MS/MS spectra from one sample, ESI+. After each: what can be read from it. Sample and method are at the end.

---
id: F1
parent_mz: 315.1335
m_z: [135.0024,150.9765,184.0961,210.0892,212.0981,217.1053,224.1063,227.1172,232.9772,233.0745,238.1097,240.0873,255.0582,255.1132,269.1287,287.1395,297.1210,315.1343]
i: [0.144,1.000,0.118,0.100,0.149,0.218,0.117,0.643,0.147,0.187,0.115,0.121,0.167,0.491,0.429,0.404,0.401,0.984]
Ion formula probably C17H19N2O4+. Eluted at 0.4 min.

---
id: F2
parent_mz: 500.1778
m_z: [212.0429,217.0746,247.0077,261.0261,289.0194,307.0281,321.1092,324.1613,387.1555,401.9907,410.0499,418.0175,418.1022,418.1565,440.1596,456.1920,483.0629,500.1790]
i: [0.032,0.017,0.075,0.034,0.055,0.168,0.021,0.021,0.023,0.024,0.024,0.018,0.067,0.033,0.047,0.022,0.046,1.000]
Ion formula probably C26H27N3NaO6+. This ion alone may not settle the call. (p = 0.83). Eluted at 0.4 min.
Peak formulas, by exact mass: 212.0429 C9H7N3NaO2+ | 217.0746 C13H10N2Na+ | 247.0077 C9H6NNaO6+• | 324.1613 C20H22NO3+ (loss of C6H5N2NaO3) | 440.1596 C24H23N3NaO4+ (loss of C2H4O2) | 456.1920 C25H27N3NaO4+ (loss of CO2) | 500.1790 precursor

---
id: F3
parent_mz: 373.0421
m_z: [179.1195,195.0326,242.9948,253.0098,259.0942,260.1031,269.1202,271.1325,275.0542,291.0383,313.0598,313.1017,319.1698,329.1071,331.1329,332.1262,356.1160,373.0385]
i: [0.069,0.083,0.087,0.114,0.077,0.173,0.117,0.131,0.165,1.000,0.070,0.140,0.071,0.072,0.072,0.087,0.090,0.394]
Ion formula probably C16H12F2N2NaO3S+. This ion alone may not settle the call. (p = 0.77). Eluted at 0.4 min.
Peak formulas, by exact mass: 195.0326 C10H5FN2Na+ (loss of C6H7FO3S) | 275.0542 C15H12FO2S+ (loss of CFN2NaO)

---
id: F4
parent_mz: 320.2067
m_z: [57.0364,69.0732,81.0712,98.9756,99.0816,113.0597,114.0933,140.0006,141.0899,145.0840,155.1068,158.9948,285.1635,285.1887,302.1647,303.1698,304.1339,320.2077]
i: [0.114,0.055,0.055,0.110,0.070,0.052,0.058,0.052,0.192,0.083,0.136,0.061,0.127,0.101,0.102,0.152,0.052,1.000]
Ion formula probably C15H30NO6+. This scan alone may not settle the call. Eluted at 0.5 min.

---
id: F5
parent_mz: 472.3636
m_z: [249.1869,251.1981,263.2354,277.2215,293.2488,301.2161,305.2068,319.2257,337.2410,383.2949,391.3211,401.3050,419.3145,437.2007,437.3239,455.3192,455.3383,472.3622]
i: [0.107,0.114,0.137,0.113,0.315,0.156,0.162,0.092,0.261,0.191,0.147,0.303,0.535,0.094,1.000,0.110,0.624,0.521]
Ion formula probably C26H50NO6+. This scan alone may not settle the call. (p = 0.68). Eluted at 0.6 min.
Peak formulas, by exact mass: 249.1869 C16H25O2+ | 293.2488 C19H33O2+ (loss of C7H17NO4) | 383.2949 C26H39O2+ (loss of H11NO4) | 391.3211 C25H43O3+ (loss of CH7NO3) | 401.3050 C26H41O3+ (loss of H9NO3) | 419.3145 C26H43O4+ (loss of 2 H2O + NH3) | 437.3239 C26H45O5+ (loss of H2O + NH3) | 455.3383 C26H47O6+ (loss of NH3) | 472.3622 precursor

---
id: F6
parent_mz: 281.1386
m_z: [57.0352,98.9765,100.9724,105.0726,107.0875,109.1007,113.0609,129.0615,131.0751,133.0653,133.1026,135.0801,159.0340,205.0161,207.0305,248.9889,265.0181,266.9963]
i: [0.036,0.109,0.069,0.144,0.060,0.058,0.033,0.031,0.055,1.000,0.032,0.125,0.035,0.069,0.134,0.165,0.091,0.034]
Ion formula probably C15H21O5+. This scan alone may not settle the call. (p = 0.89). Eluted at 0.9 min.
Peak formulas, by exact mass: 109.1007 C8H13+ (loss of C7H8O5) | 133.0653 C9H9O+ (loss of C6H12O4) | 135.0801 C9H11O+ (loss of C6H10O4)

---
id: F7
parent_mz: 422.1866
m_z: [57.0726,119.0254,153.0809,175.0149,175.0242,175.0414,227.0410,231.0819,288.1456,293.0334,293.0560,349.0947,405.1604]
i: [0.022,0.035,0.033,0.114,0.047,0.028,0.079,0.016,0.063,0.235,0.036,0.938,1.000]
Mass differences fit NH3 to 405.1604. Formula: undetermined. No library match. Eluted at 0.9 min.

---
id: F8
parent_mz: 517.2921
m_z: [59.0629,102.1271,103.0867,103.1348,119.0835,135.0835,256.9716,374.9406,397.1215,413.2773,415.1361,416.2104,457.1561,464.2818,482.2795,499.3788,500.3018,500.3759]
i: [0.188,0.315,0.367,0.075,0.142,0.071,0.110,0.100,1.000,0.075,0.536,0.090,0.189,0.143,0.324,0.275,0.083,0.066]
Low-mass fragments fit 103.0867 C4H11N2O+, 102.1271 C6H16N+. Formula: undetermined. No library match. Eluted at 0.9 min.

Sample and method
Sample metadata: run type: pooled QC
Title: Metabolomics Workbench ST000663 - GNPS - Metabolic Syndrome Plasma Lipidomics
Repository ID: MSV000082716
